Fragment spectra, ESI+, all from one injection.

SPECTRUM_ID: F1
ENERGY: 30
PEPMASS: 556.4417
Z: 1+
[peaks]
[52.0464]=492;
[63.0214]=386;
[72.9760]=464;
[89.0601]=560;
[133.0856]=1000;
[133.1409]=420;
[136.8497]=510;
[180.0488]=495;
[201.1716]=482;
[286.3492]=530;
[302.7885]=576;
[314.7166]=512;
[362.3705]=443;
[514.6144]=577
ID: Best ion formula, uncertain: C28H62NO9+. A better scan would help confirm this. Some main peaks are unassigned, so the spectrum may be mixed. RT = 14.9 min

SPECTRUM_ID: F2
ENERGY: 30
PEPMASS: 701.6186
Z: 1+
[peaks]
[105.0701]=82 C8H9+;
[117.0700]=49 C9H9+;
[122.0964]=25;
[131.0855]=65 C10H11+;
[145.1013]=29;
[302.7825]=64;
[302.8033]=42;
[355.2987]=108;
[367.2986]=43;
[384.3250]=1000;
[401.3526]=215 C26H45N2O+;
[421.4474]=22;
[424.9193]=23;
[515.8718]=27
ID: Best ion formula, uncertain: C44H81N2O4+. Estimated probability 0.67. RT = 14.8 min.
Chance of each structure for C44H80N2O4 [M+H]+: CCCCCCC(O)CCCCCCCCCCC(=O)NCc1cccc(CNC(=O)CCCCCCCCCCC(O)CCCCCC)c1 (0.49); something else (0.51)

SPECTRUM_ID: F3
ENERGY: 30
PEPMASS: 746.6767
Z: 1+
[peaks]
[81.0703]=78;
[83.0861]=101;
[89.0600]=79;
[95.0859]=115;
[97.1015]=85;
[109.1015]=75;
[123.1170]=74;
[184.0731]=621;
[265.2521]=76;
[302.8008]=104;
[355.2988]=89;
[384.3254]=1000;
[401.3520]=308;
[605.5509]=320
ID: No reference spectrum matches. Tentative formulas, best first: C44H93NO5P+ (score 0.12, explains 81%). The spectrum may be mixed. RT = 14.8 min

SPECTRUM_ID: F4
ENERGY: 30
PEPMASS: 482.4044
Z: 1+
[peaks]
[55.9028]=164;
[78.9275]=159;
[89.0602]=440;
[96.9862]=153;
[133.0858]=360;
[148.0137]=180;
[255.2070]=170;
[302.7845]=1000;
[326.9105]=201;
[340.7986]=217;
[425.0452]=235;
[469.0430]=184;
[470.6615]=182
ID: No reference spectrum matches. No formula scored well. RT = 14.8 min

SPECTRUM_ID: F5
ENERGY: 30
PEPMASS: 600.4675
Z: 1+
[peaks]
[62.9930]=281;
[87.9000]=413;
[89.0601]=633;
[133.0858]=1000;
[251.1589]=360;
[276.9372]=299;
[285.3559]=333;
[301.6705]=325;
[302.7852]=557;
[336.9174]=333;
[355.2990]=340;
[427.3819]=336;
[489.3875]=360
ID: Polidocanol, CCCCCCCCCCCCOCCOCCOCCOCCOCCOCCOCCOCCOCCO or a close isomer (C30H62O10, [M+NH4]+). Some main peaks are unassigned, so the spectrum may be mixed. RT = 14.8 min

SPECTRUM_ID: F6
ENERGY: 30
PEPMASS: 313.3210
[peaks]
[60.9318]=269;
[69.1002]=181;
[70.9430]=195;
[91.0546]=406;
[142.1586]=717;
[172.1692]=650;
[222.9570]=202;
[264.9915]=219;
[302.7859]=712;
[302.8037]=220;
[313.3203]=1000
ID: Best ion formula, uncertain: C19H41N2O+. The call may need more than this one scan. RT = 14.8 min

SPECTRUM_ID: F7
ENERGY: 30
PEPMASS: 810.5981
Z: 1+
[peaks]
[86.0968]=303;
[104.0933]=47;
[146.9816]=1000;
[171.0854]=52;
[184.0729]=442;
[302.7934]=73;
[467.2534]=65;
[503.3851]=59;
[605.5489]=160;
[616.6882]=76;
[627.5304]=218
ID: Composition C46H85NO8P+; not identified further. A better scan would help confirm this. RT = 14.8 min

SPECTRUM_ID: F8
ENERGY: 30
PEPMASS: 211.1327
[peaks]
[65.9096]=103;
[79.0095]=104;
[79.0508]=104;
[90.0066]=108;
[105.0338]=385 C7H5O+ (loss of C5H14O2);
[123.0806]=243 C8H11O+ (loss of C4H8O2);
[128.0193]=368;
[133.1014]=127 C10H13+ (loss of C2H6O3);
[147.0500]=189;
[149.0594]=1000 C9H9O2+ (loss of C3H10O);
[151.0754]=445 C9H11O2+ (loss of C3H8O);
[153.0909]=419 C9H13O2+ (loss of C3H6O);
[193.1227]=134 C12H17O2+ (loss of H2O);
[211.1327]=525 C12H19O3+ (precursor)
ID: C12H19O3+; most likely C12H18O3 as [M+H]+. No structure assigned. Estimated probability 0.72. RT = 14.8 min

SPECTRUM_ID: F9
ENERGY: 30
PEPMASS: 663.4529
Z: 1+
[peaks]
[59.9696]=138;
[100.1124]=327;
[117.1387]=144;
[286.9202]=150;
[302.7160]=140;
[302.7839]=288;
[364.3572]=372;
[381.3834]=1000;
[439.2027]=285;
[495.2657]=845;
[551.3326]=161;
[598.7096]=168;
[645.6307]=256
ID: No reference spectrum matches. No formula scored well. RT = 14.9 min

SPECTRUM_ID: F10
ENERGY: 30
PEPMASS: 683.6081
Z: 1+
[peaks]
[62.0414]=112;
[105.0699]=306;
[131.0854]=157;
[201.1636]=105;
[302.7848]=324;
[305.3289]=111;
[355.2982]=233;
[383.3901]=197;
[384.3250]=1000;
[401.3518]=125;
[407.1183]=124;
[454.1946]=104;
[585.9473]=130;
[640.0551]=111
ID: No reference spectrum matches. No formula scored well. RT = 14.9 min

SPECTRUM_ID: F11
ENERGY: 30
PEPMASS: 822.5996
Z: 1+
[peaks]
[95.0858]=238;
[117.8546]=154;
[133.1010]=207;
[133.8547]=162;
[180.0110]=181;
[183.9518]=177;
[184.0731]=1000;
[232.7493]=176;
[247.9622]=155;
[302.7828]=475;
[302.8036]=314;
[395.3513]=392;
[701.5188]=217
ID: Best ion formula, uncertain: C47H85NO8P+. RT = 14.8 min

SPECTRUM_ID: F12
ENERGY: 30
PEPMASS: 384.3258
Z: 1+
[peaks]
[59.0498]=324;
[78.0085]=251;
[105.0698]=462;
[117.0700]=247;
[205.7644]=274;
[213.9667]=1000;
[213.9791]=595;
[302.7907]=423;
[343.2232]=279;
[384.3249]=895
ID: Composition C26H42NO+; not identified further. A better scan would help confirm this. Some main peaks are unassigned, so the spectrum may be mixed. RT = 14.9 min

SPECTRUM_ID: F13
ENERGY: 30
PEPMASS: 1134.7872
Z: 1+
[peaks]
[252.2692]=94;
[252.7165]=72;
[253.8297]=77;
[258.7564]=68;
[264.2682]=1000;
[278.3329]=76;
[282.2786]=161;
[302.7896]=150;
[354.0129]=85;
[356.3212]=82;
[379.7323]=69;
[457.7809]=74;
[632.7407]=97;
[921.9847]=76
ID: Composition C60H112NO18+; not identified further. A better scan would help confirm this. RT = 14.9 min

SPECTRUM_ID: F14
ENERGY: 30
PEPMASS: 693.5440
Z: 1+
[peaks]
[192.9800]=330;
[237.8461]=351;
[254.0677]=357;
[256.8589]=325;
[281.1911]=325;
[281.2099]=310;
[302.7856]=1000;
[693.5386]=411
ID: Likely inorganic or metal-containing ion. Estimated probability 0.65. RT = 14.8 min

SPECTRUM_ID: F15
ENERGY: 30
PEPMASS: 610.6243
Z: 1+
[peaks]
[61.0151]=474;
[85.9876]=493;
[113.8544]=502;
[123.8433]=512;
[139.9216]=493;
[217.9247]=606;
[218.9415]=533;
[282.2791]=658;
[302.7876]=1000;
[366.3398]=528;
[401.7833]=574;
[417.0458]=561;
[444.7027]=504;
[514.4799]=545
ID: Likely inorganic or metal-containing ion. Estimated probability 0.65. RT = 14.9 min

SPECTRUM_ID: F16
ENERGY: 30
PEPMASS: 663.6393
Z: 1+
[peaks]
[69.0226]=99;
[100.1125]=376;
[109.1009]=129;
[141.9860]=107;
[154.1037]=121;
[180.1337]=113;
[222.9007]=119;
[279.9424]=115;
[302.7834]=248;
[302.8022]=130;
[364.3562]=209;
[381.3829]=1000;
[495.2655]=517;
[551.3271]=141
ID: Best ion formula, uncertain: C42H83N2O3+. Another ion of the same compound would help confirm this. The spectrum may be mixed. RT = 14.8 min

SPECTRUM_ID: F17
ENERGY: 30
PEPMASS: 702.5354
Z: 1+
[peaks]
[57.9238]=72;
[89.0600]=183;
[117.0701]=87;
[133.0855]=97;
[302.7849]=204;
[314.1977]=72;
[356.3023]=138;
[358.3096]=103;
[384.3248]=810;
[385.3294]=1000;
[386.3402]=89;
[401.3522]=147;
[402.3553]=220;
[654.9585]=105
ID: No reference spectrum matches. No formula scored well. The spectrum may be mixed. RT = 14.7 min

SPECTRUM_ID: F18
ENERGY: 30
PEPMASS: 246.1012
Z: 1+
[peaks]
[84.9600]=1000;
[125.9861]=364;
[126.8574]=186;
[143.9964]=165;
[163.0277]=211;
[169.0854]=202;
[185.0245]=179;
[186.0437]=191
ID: Reads as calcium adduct ion (CaC9H20NO4+). Estimated probability 0.51. RT = 14.9 min

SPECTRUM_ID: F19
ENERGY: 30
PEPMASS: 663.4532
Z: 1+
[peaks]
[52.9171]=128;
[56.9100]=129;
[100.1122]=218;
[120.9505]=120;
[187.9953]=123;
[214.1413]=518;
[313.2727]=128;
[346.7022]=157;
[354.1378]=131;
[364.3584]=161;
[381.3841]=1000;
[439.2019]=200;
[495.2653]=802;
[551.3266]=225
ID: Best ion formula, uncertain: C42H64O4P+. A better scan would help confirm this. RT = 14.7 min

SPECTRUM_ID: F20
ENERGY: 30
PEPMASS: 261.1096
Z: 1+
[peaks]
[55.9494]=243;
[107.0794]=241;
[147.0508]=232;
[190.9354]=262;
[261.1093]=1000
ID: Composition C13H18NaO4+; not identified further. Another ion of the same compound would help confirm this. RT = 14.8 min

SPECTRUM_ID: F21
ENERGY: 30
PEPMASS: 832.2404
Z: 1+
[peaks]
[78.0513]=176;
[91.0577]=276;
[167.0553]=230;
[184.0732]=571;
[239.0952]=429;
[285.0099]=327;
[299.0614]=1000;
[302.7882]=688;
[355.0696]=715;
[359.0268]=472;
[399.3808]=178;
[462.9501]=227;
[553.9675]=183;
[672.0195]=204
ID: Likely siloxane background ion. A better scan would help confirm this. Estimated probability 0.93. RT = 14.9 min

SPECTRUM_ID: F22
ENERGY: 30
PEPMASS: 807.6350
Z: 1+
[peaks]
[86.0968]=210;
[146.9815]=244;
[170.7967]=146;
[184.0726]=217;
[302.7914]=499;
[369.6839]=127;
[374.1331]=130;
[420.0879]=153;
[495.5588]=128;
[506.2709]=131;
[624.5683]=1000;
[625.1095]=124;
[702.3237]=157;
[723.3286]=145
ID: Composition C45H89N2NaO6P+; not identified further. Another ion of the same compound would help confirm this. RT = 14.8 min

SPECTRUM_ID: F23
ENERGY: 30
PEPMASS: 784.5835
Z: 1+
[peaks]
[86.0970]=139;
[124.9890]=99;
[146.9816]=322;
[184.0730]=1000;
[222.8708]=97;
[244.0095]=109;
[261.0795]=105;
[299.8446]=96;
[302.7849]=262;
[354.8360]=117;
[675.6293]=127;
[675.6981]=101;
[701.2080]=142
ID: C44H83NO8P+; most likely C44H82NO8P as [M+H]+. No structure assigned. RT = 14.8 min

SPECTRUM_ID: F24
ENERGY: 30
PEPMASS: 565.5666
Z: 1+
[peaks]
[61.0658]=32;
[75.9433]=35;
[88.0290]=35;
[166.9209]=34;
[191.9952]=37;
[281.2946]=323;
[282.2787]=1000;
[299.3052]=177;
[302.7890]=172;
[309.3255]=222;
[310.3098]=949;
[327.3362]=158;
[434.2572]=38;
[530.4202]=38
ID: Composition C36H73N2O2+; not identified further. RT = 14.8 min

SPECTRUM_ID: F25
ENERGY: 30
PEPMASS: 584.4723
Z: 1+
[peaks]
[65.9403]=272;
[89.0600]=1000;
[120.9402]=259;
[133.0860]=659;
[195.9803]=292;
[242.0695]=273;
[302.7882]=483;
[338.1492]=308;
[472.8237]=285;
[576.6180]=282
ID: Best ion formula, uncertain: C30H66NO9+. Some main peaks are unassigned, so the spectrum may be mixed. RT = 14.9 min

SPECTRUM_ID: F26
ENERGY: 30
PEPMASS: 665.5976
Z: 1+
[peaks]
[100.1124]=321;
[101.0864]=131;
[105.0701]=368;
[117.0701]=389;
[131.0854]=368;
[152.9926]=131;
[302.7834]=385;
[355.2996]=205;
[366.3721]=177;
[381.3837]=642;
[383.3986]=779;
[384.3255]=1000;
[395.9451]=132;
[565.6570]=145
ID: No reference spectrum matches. No formula scored well. RT = 14.8 min

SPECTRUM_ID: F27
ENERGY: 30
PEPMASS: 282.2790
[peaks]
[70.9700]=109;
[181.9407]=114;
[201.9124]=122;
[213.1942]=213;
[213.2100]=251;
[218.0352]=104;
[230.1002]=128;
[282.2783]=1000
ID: Best ion formula, uncertain: C18H36NO+. Possibly formed in the source. RT = 14.7 min

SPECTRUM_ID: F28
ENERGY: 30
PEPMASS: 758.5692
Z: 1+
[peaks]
[66.0094]=67;
[74.0969]=324 C4H12N+;
[184.0732]=1000 C5H15NO4P+;
[239.0946]=72;
[287.7433]=70;
[299.0612]=140;
[302.7876]=265;
[359.0271]=102;
[386.3421]=85 C26H44NO+;
[395.2480]=78;
[450.2372]=74;
[605.1312]=70;
[652.2044]=70;
[726.9779]=80
ID: C42H81NO8P+; most likely C42H80NO8P as [M+H]+. No structure assigned. Estimated probability 0.79. The spectrum may be mixed. RT = 14.8 min

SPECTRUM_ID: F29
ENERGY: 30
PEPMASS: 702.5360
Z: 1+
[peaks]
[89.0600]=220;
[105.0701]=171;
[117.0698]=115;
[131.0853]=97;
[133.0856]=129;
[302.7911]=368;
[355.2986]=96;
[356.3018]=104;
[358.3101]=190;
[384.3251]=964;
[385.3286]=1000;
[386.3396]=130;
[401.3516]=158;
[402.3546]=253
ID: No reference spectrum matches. No formula scored well. The spectrum may be mixed. RT = 14.9 min

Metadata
MS platform: Thermo Q Exactive HF-X Orbitrap
Preparation in this study: Cells treated 24 h, MTBE/methanol lipid extraction with SPLASH LIPIDOMIX internal standard; reversed phase C30 LC, Q Exactive HF-X, polarity switching, MS 200-1400 m/z.
Run details: method: data-dependent MS2, positive mode; run type: pooled QC; material: Hep3B Cells; chromatography: Reversed phase; Thermo Accucore C30 (150 x 2.1mm,2.6um)
Dataset: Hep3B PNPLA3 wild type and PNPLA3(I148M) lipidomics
